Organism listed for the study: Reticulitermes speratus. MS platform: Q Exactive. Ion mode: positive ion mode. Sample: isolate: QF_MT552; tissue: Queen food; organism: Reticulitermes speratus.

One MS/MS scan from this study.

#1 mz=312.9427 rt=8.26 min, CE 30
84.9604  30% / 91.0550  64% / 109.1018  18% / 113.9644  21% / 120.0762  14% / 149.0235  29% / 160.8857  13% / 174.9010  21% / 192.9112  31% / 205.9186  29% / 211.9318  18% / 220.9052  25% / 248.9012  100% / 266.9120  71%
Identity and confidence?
Likely inorganic or metal-containing ion. (p = 0.80) The spectrum may be mixed.
